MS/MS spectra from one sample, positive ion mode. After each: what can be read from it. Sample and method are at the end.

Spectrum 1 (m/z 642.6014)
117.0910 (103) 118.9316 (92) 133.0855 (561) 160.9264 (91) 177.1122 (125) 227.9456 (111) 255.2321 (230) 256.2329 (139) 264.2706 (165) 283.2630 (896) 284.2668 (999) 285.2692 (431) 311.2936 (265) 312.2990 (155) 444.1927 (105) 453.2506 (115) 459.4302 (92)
Composition C39H80NO5+; not identified further. Elutes at 1507 s.

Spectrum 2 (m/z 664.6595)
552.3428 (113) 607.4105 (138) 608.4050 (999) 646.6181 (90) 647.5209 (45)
Composition C43H86NO3+; not identified further. This scan alone may not settle the call. Much of the strong signal is not assigned to this ion. Elutes at 1546 s.

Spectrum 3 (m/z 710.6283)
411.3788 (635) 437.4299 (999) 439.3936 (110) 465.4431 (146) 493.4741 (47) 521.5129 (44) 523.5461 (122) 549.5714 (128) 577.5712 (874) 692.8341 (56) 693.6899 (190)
Composition C43H84NO6+; not identified further. This scan alone may not settle the call. Much of the strong signal is not assigned to this ion. Elutes at 1526 s.

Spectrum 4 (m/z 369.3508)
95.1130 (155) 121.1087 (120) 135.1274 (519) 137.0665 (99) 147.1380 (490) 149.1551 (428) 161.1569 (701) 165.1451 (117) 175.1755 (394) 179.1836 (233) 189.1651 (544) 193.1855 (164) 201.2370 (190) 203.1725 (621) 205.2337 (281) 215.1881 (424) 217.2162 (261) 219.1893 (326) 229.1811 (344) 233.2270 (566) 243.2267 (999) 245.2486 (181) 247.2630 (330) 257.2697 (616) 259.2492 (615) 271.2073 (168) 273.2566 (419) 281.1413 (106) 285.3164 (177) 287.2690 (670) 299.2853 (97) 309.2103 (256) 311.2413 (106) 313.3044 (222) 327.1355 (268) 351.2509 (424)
Best ion formula, uncertain: C27H45+. This scan alone may not settle the call. Much of the strong signal is not assigned to this ion. Elutes at 1539 s.

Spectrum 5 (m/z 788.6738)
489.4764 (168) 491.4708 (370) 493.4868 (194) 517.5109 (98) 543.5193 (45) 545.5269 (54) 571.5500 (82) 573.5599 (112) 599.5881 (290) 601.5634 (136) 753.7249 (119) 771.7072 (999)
Best ion formula, uncertain: C49H90NO6+. This scan alone may not settle the call. Elutes at 1537 s.

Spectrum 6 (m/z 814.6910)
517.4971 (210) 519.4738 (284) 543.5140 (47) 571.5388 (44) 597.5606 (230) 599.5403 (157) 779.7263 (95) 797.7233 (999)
Best ion formula, uncertain: C51H92NO6+. This scan alone may not settle the call. Much of the strong signal is not assigned to this ion. Elutes at 1546 s.

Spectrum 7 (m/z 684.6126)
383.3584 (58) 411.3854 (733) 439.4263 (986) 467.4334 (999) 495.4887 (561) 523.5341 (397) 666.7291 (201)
Best ion formula, uncertain: C41H82NO6+. This scan alone may not settle the call. Elutes at 1517 s.

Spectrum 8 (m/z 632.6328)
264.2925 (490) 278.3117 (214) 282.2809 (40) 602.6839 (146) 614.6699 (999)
Composition C42H82NO2+; not identified further. This scan alone may not settle the call. Much of the strong signal is not assigned to this ion. Elutes at 1512 s.

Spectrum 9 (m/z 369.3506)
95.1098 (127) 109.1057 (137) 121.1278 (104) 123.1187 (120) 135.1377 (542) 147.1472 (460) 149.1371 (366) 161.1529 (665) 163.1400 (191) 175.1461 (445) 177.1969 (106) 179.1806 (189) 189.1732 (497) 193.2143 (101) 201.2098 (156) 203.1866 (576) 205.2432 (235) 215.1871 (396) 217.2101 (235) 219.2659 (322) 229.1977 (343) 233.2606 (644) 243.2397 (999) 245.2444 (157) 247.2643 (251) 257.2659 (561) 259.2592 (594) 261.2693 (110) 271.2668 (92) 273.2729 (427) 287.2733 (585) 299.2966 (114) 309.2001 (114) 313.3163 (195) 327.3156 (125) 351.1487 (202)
Best ion formula, uncertain: C27H45+. This scan alone may not settle the call. Much of the strong signal is not assigned to this ion. Elutes at 1519 s.

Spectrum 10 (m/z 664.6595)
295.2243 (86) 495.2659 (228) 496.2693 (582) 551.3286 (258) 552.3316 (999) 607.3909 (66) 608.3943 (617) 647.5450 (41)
Best ion formula, uncertain: C43H86NO3+. Much of the strong signal is not assigned to this ion. Elutes at 1546 s.

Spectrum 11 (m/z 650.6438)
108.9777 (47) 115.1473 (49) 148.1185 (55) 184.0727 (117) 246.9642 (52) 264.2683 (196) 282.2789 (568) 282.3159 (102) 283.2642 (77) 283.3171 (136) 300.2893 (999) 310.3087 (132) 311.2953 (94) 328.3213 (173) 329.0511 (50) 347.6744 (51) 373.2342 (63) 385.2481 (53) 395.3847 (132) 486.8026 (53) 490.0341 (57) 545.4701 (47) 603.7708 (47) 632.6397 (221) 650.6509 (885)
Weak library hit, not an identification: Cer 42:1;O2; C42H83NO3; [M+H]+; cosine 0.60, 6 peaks. Candidate ion formulas, none certain: C42H84NO3+, score 0.54. If right, neutral C42H83NO3, [M+H]+. If C42H84NO3+: fragments: 328.3213 C20H42NO2+, 311.2953 C20H39O2+, 300.2893 C18H38NO2+, 282.3159 C19H40N+, 282.2789 C18H36NO+, 264.2683 C18H34N+, 115.1473 C8H19+. Elutes at 1528 s.

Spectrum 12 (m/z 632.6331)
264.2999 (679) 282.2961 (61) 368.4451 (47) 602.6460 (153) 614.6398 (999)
Best ion formula, uncertain: C42H82NO2+. This scan alone may not settle the call. Much of the strong signal is not assigned to this ion. Elutes at 1522 s.

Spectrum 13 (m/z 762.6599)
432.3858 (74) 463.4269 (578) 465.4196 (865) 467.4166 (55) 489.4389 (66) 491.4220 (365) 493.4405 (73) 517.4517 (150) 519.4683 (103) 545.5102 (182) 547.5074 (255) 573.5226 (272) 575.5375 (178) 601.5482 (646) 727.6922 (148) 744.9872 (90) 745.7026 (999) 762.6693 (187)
Best ion formula, uncertain: C47H88NO6+. Elutes at 1532 s.

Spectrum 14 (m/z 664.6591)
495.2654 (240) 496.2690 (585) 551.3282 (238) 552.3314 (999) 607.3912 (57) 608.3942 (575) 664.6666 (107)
Best ion formula, uncertain: C43H86NO3+. Much of the strong signal is not assigned to this ion. Elutes at 1534 s.

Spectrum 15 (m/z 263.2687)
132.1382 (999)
Best ion formula, uncertain: C14H35N2O2+. Confidence 0.74. Elutes at 1508 s.
Peak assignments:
- 132.1382 C7H18NO+

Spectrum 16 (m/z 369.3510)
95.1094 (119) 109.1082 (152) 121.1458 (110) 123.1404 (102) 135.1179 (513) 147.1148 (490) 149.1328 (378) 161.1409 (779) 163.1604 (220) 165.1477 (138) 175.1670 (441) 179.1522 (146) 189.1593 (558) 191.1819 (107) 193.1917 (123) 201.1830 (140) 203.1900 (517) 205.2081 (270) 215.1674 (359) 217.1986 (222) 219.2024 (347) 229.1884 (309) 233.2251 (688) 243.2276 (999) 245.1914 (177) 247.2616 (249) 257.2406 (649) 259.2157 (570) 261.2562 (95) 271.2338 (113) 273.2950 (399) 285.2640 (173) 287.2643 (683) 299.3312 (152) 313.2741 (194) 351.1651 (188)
Best ion formula, uncertain: C27H45+. This scan alone may not settle the call. Much of the strong signal is not assigned to this ion. Elutes at 1527 s.

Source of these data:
Mass spectrometer: LTQ Velos ETD
Sample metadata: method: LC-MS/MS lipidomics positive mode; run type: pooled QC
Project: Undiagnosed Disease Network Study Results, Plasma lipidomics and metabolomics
